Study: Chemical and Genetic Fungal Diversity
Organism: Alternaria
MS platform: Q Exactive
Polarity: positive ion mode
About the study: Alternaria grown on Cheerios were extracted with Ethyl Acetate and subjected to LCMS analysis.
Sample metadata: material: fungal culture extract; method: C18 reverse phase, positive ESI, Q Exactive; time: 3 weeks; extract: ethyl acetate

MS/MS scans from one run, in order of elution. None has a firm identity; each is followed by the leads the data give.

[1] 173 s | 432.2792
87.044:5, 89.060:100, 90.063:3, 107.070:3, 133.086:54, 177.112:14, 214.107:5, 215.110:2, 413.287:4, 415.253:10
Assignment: [M+NH4]+ of C18H38O10, probably Nonaethylene glycol, OCCOCCOCCOCCOCCOCCOCCOCCOCCO. Likely class: Organooxygen compounds.
Assigned peaks: 415.253 C18H39O10+ (loss of NH3); 214.107 C10H16NO4+; 177.112 C8H17O4+; 133.086 C6H13O3+; 89.060 C4H9O2+; 87.044 C4H7O2+
Structure candidates for C18H38O10 [M+NH4]+, most likely first: Nonaethylene glycol, OCCOCCOCCOCCOCCOCCOCCOCCOCCO 0.87; none of these 0.13

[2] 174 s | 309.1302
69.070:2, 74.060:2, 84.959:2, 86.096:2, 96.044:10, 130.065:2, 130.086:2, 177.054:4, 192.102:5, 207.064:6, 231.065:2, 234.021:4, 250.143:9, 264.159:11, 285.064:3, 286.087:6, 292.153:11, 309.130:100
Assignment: Fragments with one fitting formula: 130.086 C6H12NO2+, 130.065 C9H8N+, 96.044 C5H6NO+, 86.096 C5H12N+, 74.060 C3H8NO+, 69.070 C5H9+.

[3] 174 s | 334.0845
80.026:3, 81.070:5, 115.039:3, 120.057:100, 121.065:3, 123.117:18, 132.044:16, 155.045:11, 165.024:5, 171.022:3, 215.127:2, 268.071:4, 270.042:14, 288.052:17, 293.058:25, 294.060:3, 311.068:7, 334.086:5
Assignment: Tentative formulas, best first: C15H16N3O4S+ (score 0.60, explains 68%). The first would be C15H15N3O4S as [M+H]+. If C15H16N3O4S+: fragments: 293.058 C13H13N2O4S+, 268.071 C14H10N3O3+, 155.045 C6H7N2O3+, 132.044 C8H6NO+, 81.070 C6H9+.

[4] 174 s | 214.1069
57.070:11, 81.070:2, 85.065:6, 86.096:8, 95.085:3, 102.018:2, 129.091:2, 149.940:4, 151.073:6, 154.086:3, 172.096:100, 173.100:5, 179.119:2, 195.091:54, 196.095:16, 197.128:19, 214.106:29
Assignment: Ion C10H16NO4+, likely [M+H]+ of C10H15NO4; structure open.
Assigned peaks: 214.106 C10H16NO4+ (precursor); 172.096 C8H14NO3+ (loss of C2H2O); 86.096 C5H12N+; 85.065 C5H9O+; 57.070 C4H9+

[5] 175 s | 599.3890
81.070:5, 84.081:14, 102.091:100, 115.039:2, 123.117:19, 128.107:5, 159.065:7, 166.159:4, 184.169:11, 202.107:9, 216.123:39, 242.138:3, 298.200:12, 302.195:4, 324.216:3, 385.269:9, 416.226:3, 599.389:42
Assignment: Tentative formulas, best first: C31H55N2O9+ (score 0.53, explains 95%). If C31H55N2O9+: fragments: 385.269 C20H37N2O5+, 302.195 C15H28NO5+, 298.200 C16H28NO4+, 216.123 C10H18NO4+, 202.107 C9H16NO4+, 184.169 C11H22NO+, 159.065 C7H11O4+, 128.107 C7H14NO+, 123.117 C9H15+, 102.091 C5H12NO+, 84.081 C5H10N+, 81.070 C6H9+.

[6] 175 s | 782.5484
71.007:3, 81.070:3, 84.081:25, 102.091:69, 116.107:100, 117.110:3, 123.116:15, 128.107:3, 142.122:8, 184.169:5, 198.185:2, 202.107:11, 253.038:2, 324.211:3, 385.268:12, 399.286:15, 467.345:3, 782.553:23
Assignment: Fragments with one fitting formula: 123.116 C9H15+, 116.107 C6H14NO+, 102.091 C5H12NO+, 84.081 C5H10N+.

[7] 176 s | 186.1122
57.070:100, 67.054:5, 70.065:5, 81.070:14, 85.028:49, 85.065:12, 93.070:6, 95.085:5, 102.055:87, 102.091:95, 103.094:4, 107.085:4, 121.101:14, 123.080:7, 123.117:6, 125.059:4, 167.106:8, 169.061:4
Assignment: Ion C9H16NO3+, likely [M+H]+ of C9H15NO3; structure open.
Assigned peaks: 125.059 C7H9O2+ (loss of C2H7NO); 123.080 C8H11O+ (loss of CH5NO2); 107.085 C8H11+ (loss of CH5NO3); 102.091 C5H12NO+ (loss of C4H4O2); 102.055 C4H8NO2+ (loss of C5H8O); 95.085 C7H11+ (loss of C2H5NO3); 93.070 C7H9+ (loss of C2H7NO3); 85.065 C5H9O+; 85.028 C4H5O2+; 81.070 C6H9+; 70.065 C4H8N+; 67.054 C5H7+; 57.070 C4H9+
Structure candidates for C9H15NO3 [M+H]+, most likely first: CC(=O)CC(=O)NC(=O)CC(C)C (in silico) 0.07; 2-methyl-N-(3-oxobutanoyl)butanamide, CCC(C)C(=O)NC(=O)CC(C)=O 0.06; N-(3-oxobutanoyl)pentanamide, CCCCC(=O)NC(=O)CC(C)=O 0.04; none of these 0.83

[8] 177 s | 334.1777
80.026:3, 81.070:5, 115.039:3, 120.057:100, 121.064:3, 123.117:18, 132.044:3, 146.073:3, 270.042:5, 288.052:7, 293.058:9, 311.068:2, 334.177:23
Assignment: Ion C16H29ClNO4+, likely [M+H]+ of C16H28ClNO4; structure open.
Assigned peaks: 334.177 C16H29ClNO4+ (precursor); 123.117 C9H15+; 120.057 C5H11ClN+; 81.070 C6H9+
Structure candidates for C16H28ClNO4 [M+H]+, most likely first: CC1(C)CC(OC(=O)CCCC(=O)O)CC(C)(C)N1CCCl (in silico) 0.14; none of these 0.86

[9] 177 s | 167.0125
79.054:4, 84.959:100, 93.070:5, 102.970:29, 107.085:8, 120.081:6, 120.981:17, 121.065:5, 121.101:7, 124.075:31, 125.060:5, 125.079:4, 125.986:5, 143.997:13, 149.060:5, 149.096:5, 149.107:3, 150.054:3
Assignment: Likely inorganic or metal-containing ion.

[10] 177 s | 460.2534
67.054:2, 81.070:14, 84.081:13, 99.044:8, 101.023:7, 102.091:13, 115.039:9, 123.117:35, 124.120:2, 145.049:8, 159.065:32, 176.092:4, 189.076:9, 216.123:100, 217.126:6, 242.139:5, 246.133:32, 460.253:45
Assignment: Ion formula probably C22H38NO9+.
Assigned peaks: 460.253 C22H38NO9+ (precursor); 246.133 C11H20NO5+; 242.139 C12H20NO4+; 216.123 C10H18NO4+; 189.076 C8H13O5+; 159.065 C7H11O4+; 145.049 C6H9O4+; 123.117 C9H15+; 115.039 C5H7O3+; 102.091 C5H12NO+; 101.023 C4H5O3+; 99.044 C5H7O2+; 84.081 C5H10N+; 81.070 C6H9+

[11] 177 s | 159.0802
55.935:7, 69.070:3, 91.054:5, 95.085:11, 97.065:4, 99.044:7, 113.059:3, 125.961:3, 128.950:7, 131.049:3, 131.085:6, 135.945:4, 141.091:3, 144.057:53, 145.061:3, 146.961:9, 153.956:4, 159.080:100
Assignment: Ion C11H11O+, likely [M+H]+ of C11H10O; structure open.
Assigned peaks: 159.080 C11H11O+ (precursor); 144.057 C10H8O+•; 131.085 C10H11+ (loss of CO); 131.049 C9H7O+ (loss of C2H4); 91.054 C7H7+ (loss of C4H4O)
Structure candidates for C11H10O [M+H]+, most likely first: 2-methoxynaphthalene, COc1ccc2ccccc2c1 0.08; 1-methoxynaphthalene, COc1cccc2ccccc12 0.07; none of these 0.85

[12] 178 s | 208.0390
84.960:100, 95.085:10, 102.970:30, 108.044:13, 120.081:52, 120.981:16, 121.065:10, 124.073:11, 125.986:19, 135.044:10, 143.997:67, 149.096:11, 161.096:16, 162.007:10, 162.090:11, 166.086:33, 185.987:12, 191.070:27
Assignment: Reads as calcium adduct ion (CaC7H10N3O2+). A better scan would help confirm this.

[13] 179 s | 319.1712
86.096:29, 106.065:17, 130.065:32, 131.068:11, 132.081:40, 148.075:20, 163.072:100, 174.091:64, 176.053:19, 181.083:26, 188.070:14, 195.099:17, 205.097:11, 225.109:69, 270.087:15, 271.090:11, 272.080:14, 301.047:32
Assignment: Ion formula probably C11H23N6O5+. This ion alone may not settle the call.
Assigned peaks: 225.109 C8H13N6O2+ (loss of C3H10O3); 163.072 C6H7N6+; 106.065 C7H8N+; 86.096 C5H12N+

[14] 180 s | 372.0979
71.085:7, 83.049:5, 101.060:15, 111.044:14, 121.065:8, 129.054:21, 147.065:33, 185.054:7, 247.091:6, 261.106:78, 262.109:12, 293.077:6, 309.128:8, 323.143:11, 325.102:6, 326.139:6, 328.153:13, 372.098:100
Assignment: Fragments with one fitting formula: 129.054 C6H9O3+, 121.065 C8H9O+, 111.044 C6H7O2+, 101.060 C5H9O2+, 83.049 C5H7O+, 71.085 C5H11+.

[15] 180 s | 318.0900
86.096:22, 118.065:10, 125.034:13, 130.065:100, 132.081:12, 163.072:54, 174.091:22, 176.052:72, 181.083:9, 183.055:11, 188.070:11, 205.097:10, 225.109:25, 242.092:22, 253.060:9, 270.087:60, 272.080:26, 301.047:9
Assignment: Ion C15H16N3O3S+, likely [M+H]+ of C15H15N3O3S; structure open.
Assigned peaks: 270.087 C14H12N3O3+ (loss of CH4S); 253.060 C14H9N2O3+ (loss of CH7NS); 242.092 C13H12N3O2+ (loss of C2H4OS); 205.097 C11H13N2O2+; 188.070 C11H10NO2+; 183.055 C11H7N2O+; 176.052 C10H10NS+; 174.091 C11H12NO+; 132.081 C9H10N+; 130.065 C9H8N+; 125.034 C5H5N2O2+; 118.065 C8H8N+
